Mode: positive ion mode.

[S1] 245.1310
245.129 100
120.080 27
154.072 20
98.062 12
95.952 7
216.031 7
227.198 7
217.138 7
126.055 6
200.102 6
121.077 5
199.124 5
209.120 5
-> Tentatively cyclo(L-Phe-D-Pro), O=C1NC(Cc2ccccc2)C(=O)N2CCCC12 or a related isomer (C14H16N2O2, [M+H]+). Class: Carboxylic acids and derivatives. Retention time: 207 s.
Chance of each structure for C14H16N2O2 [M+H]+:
cyclo(L-Phe-D-Pro), O=C1NC(Cc2ccccc2)C(=O)N2CCCC12 (0.34)
other (0.66)
Peak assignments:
98.062 C5H8NO+
120.080 C8H10N+
121.077 C7H9N2+
126.055 C6H8NO2+
199.124 C13H15N2+
245.129 C14H17N2O2+ precursor

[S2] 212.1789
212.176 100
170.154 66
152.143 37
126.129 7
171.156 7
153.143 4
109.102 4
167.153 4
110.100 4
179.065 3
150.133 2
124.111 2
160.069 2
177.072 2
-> Likely formula C11H21N3O ([M+H]+, ion C11H22N3O+). Retention time: 220 s.
Peak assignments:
109.102 C8H13+
126.129 C8H16N+
152.143 C10H18N+
167.153 C10H19N2+
170.154 C10H20NO+
212.176 C11H22N3O+ precursor

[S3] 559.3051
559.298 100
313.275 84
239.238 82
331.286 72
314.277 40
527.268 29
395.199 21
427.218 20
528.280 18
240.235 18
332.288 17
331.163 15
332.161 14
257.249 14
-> Likely formula C25H48O11S ([M+H]+, ion C25H49O11S+). Class: Glycerolipids. What was isolated is the M+2 isotope of that ion. Retention time: 364 s.

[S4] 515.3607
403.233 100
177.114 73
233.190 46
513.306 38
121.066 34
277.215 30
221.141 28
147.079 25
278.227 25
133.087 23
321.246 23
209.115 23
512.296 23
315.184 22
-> Ion formula probably C28H51O8+. This ion alone may not settle the call. Retention time: 412 s.
Peak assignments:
121.066 C8H9O+
147.079 C10H11O+
209.115 C12H17O3+
233.190 C16H25O+
277.215 C18H29O2+
321.246 C20H33O3+
403.233 C20H35O8+

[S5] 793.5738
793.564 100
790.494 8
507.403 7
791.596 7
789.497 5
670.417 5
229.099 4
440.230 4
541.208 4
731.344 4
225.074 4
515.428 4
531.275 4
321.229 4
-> Ion formula probably C46H82O8P+. This ion alone may not settle the call. Retention time: 614 s.

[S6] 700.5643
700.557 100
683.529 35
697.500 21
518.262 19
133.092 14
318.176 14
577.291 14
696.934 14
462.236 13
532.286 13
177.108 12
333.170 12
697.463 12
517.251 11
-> Ion formula probably C36H78NO11+. A better scan would help confirm this. Retention time: 624 s.

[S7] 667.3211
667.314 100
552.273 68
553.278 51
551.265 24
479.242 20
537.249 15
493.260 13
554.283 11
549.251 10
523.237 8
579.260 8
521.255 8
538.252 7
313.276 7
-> Likely formula C38H42N4O7 ([M+H]+, ion C38H43N4O7+). Retention time: 633 s.
Peak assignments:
521.255 C32H33N4O3+
549.251 C33H33N4O4+
551.265 C33H35N4O4+
553.278 C33H37N4O4+
579.260 C34H35N4O5+
667.314 C38H43N4O7+ precursor

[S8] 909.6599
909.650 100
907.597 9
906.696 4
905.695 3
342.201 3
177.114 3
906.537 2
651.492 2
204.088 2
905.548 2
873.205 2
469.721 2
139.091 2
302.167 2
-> Ion formula probably C52H93O12+. This ion alone may not settle the call. Retention time: 671 s.

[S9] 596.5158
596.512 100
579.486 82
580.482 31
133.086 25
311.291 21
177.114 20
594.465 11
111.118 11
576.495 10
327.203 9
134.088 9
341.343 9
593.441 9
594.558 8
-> Ion formula probably C32H70NO8+. A better scan would help confirm this. Retention time: 693 s.
Peak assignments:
111.118 C8H15+
311.291 C20H39O2+
327.203 C14H31O8+
579.486 C32H67O8+
580.482 C31H66NO8+
596.512 C32H70NO8+ precursor

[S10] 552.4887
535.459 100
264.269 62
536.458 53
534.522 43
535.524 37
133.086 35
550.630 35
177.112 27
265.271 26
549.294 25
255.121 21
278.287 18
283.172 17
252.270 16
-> Ion formula probably C30H66NO7+. A better scan would help confirm this. Retention time: 696 s.

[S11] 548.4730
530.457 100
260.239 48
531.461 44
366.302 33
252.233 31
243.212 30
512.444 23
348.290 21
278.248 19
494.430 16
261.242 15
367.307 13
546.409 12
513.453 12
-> A weak lead: Cer 34:4;O3, C34H61NO4, [M+H]+. Retention time: 724 s.
Peak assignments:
243.212 C18H27+
252.233 C16H30NO+
260.239 C18H30N+
278.248 C18H32NO+
348.290 C22H38NO2+
366.302 C22H40NO3+
494.430 C34H56NO+
512.444 C34H58NO2+
530.457 C34H60NO3+

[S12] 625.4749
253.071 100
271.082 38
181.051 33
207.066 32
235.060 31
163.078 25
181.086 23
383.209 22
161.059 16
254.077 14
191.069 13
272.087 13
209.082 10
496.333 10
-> Ion formula probably C36H65O8+. Retention time: 736 s.
Peak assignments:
161.059 C10H9O2+
181.051 C9H9O4+
181.086 C10H13O3+
191.069 C11H11O3+
207.066 C11H11O4+
209.082 C11H13O4+
235.060 C12H11O5+
253.071 C12H13O6+
271.082 C12H15O7+
383.209 C20H31O7+

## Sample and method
Organism or sample type: Cyanobacteria
Acquired on: maXis
Preparation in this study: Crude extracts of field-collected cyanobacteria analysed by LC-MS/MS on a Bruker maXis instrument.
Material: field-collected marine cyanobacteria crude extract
Method: maXis LC-MS/MS
Title: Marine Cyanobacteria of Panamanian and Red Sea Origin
